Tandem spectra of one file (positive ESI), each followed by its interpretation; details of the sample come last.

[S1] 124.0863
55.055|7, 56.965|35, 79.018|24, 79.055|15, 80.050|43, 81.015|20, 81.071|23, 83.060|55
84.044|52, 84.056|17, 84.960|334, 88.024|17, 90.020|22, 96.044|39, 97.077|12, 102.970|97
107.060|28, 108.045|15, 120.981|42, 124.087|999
The ion is C6H10N3+. Possibly formed in the source. Observed at 4.4 min.

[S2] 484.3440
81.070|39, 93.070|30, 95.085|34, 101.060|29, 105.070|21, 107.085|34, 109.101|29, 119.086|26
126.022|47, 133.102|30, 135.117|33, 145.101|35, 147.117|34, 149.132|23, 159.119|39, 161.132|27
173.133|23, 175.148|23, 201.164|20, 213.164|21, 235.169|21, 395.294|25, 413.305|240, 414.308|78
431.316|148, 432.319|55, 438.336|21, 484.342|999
Small ions: 147.117 C11H15+, 145.101 C11H13+, 107.085 C8H11+, 95.085 C7H11+, 81.070 C6H9+. Observed at 4.4 min.

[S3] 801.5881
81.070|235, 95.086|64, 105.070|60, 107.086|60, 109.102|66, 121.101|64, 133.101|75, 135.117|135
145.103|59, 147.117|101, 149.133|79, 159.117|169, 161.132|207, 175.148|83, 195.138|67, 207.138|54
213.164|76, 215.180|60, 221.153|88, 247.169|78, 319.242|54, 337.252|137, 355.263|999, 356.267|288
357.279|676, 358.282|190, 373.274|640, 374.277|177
Small ions: 161.132 C12H17+, 159.117 C12H15+, 147.117 C11H15+, 135.117 C10H15+, 81.070 C6H9+. Observed at 4.5 min.

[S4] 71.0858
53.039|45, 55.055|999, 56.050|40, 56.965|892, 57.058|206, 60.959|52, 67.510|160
The ion is C5H11+. Possibly formed in the source. Some main peaks are unassigned, so the spectrum may be mixed. Observed at 4.5 min.

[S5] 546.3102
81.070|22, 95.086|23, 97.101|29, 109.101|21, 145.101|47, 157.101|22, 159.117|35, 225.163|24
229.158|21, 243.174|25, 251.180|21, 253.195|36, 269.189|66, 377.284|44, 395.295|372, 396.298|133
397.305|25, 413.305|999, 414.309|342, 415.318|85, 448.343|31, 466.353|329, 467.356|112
Losses from the precursor: SO3 to 466.353. Ion formula probably C27H48NO8S+. This scan alone may not settle the call. Observed at 4.5 min.

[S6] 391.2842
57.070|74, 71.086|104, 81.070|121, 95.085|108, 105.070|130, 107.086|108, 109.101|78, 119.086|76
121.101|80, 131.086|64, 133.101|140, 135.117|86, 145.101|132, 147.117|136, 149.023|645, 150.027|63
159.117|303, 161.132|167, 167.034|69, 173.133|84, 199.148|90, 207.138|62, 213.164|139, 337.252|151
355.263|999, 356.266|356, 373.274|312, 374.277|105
Losses from the precursor: H2O to 373.274, 2 H2O to 355.263, 3 H2O to 337.252. Tentatively cholic acid, CC(CCC(=O)O)C1CCC2C3C(O)CC4CC(O)CCC4(C)C3CC(O)C12C or a related isomer (C24H40O5, [M+H-H2O]+). Likely class: Steroids and steroid derivatives. Observed at 4.4 min.
Structure candidates, most likely first: 3alpha,12beta-Dihydroxy-5beta-chol-9(11)-en-24-oic Acid, CC(CCC(=O)O)C1CCC2C3CCC4CC(O)CCC4(C)C3=CC(O)C12C as [M+H]+: 0.14 | 3beta-Hydroxy-11-oxo-5beta-cholan-24-oic Acid, CC(CCC(=O)O)C1CCC2C3CCC4CC(O)CCC4(C)C3C(=O)CC12C as [M+H]+: 0.04 | CC(CCC(=O)O)C1CCC2C3C(O)CC4CC(O)CCC4(C)C3C(O)CC12C as [M+H-H2O]+: 0.04 | cholic acid, CC(CCC(=O)O)C1CCC2C3C(O)CC4CC(O)CCC4(C)C3CC(O)C12C as [M+H-H2O]+: 0.03 | something else: 0.75

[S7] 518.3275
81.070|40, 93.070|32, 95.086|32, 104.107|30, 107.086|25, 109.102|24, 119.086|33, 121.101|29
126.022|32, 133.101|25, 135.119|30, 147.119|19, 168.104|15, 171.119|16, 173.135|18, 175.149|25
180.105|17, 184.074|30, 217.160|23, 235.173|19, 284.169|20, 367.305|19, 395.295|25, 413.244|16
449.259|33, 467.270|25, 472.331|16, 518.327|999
Small ions: 119.086 C9H11+, 104.107 C5H14NO+, 95.086 C7H11+, 93.070 C7H9+, 81.070 C6H9+. Observed at 4.5 min.

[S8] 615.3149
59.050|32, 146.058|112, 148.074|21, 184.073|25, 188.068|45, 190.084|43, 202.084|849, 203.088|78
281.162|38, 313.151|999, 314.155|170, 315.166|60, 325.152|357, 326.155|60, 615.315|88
Likely Urobilinogen, CCC1=C(C)C(Cc2[nH]c(Cc3[nH]c(CC4NC(=O)C(C)=C4CC)c(C)c3CCC(=O)O)c(CCC(=O)O)c2C)NC1=O (C33H44N4O6, [M+Na]+). Likely class: Tetrapyrroles and derivatives. Observed at 4.5 min.
Structure candidates for C33H44N4O6 [M+Na]+, most likely first: Urobilinogen, CCC1=C(C)C(Cc2[nH]c(Cc3[nH]c(CC4NC(=O)C(C)=C4CC)c(C)c3CCC(=O)O)c(CCC(=O)O)c2C)NC1=O: 0.73 | CCC1=C(C)C(Cc2[nH]c(Cc3[nH]c(CC4NC(=O)C(CC)=C4C)c(C)c3CCC(=O)O)c(CCC(=O)O)c2C)NC1=O: 0.08 | something else: 0.19

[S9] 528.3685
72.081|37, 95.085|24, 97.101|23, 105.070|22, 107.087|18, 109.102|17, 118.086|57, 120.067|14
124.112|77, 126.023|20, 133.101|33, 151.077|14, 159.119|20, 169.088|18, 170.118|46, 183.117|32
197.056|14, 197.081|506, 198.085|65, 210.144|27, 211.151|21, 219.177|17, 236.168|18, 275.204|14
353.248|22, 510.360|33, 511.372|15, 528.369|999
Small ions: 133.101 C10H13+, 124.112 C8H14N+, 118.086 C5H12NO2+, 72.081 C4H10N+. Observed at 4.4 min.

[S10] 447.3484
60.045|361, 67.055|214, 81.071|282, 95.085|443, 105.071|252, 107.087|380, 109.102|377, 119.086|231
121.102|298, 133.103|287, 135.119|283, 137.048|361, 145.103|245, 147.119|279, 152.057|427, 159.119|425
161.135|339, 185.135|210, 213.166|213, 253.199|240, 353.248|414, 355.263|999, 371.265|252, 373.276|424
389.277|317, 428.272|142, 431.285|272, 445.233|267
Ion formula probably C28H47O4+. This scan alone may not settle the call. Some main peaks are unassigned, so the spectrum may be mixed. Observed at 4.3 min.

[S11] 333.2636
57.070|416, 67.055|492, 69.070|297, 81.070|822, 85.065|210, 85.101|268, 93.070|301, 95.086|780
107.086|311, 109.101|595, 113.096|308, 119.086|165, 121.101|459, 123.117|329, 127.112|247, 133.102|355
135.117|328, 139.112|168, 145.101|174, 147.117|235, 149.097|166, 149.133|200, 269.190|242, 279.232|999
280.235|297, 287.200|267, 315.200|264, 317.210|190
Losses from the precursor: 3 H2O to 279.232. Likely formula C18H36O5 ([M+H]+, ion C18H37O5+). Likely class: Fatty Acyls. Observed at 4.5 min.
Structure candidates for C18H36O5 [M+H]+, most likely first: 9,11,12-trihydroxyoctadecanoic acid, CCCCCCC(O)C(O)CC(O)CCCCCCCC(=O)O: 0.09 | 10,11,12-trihydroxyoctadecanoic acid, CCCCCCC(O)C(O)C(O)CCCCCCCCC(=O)O: 0.06 | 9,10,12-trihydroxyoctadecanoic acid, CCCCCCC(O)CC(O)C(O)CCCCCCCC(=O)O: 0.05 | something else: 0.80

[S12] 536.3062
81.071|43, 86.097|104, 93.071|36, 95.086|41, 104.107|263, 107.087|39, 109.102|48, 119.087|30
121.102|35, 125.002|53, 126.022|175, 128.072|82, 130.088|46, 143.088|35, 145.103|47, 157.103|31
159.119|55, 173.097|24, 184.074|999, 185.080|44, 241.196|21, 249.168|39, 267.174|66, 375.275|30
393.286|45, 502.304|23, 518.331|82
Small ions: 104.107 C5H14NO+, 86.097 C5H12N+. Observed at 4.3 min.

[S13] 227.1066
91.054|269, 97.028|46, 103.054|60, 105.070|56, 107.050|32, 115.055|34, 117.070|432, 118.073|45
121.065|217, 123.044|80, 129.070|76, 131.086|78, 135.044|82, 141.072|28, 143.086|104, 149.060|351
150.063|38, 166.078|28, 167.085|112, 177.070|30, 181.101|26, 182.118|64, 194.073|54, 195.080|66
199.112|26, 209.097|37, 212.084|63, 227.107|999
Losses from the precursor: CH4O to 195.080, C2H4O2 to 167.085, C6H6 to 149.060. [M+H]+ of C15H14O2; best candidate, uncertain: Pinosylvin methyl ether, COc1cc(O)cc(C=Cc2ccccc2)c1. Likely class: Stilbenes. Observed at 4.5 min.
Structure candidates for C15H14O2 [M+H]+, most likely first: Pinosylvin methyl ether, COc1cc(O)cc(C=Cc2ccccc2)c1: 0.65 | C=C1C(OC)=CC(=O)C1C=Cc1ccccc1: 0.04 | 5-methoxy-2-[(E)-2-phenylethenyl]phenol, COc1ccc(C=Cc2ccccc2)c(O)c1: 0.03 | something else: 0.28

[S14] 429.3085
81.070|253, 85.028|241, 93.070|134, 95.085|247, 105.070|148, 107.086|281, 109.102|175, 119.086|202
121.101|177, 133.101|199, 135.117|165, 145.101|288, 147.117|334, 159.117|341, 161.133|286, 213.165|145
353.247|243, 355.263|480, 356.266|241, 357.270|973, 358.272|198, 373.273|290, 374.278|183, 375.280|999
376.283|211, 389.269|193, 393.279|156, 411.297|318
Losses from the precursor: H2O to 411.297. Small ions: 161.133 C12H17+, 159.117 C12H15+, 147.117 C11H15+, 145.101 C11H13+, 107.086 C8H11+. Observed at 4.3 min.

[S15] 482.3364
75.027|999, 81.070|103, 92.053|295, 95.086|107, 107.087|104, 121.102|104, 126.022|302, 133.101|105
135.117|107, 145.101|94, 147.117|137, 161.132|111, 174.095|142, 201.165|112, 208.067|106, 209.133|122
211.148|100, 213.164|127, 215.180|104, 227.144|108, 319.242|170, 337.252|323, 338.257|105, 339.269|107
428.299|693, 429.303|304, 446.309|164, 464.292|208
Small ions: 161.132 C12H17+, 147.117 C11H15+, 135.117 C10H15+, 133.101 C10H13+, 95.086 C7H11+. Observed at 4.5 min.

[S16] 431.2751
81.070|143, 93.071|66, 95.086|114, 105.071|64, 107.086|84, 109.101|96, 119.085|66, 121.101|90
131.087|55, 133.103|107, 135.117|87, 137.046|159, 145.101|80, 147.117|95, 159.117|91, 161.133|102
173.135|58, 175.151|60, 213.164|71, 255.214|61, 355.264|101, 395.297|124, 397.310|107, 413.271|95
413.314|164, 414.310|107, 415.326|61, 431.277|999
The ion is C24H40NaO5+. Observed at 4.5 min.

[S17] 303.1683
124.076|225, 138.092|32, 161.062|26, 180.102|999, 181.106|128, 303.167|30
Ion formula probably C17H23N2O3+. Observed at 4.6 min.

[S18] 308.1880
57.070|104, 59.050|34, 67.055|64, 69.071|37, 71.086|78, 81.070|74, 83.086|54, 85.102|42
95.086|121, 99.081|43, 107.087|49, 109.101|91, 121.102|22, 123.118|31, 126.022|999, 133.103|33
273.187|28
Likely formula C14H29NO4S ([M+H]+, ion C14H30NO4S+). Likely class: Fatty Acyls. Observed at 4.5 min.
Structure candidates for C14H29NO4S [M+H]+, most likely first: Tau-C12:0, CCCCCCCCCCCC(=O)NCCS(=O)(=O)O: 0.20 | something else: 0.80

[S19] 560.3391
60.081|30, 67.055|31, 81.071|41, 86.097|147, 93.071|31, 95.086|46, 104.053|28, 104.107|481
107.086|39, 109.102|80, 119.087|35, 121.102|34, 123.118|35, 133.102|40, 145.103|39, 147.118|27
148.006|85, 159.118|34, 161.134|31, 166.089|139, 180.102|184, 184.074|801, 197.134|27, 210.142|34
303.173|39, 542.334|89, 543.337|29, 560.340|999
Small ions: 104.107 C5H14NO+, 95.086 C7H11+, 86.097 C5H12N+, 81.071 C6H9+. Observed at 4.5 min.

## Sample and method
Source: Mus musculus
Mass spectrometer: Q-Exactive
Preparation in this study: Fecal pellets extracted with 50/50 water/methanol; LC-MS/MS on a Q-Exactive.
Material: feces
Treatment: intermittent hypoxia (IHH)
Genotype: LDLR knockout
Latitude and longitude as deposited: 32.84 N, 117.26 W
Medium: high-fat diet
Time: collection 9
Cage: 6
Dose: 6 weeks
Setting: In chamber
Extract: 50/50 water/methanol
Title: Mouse Fecal Metabolites
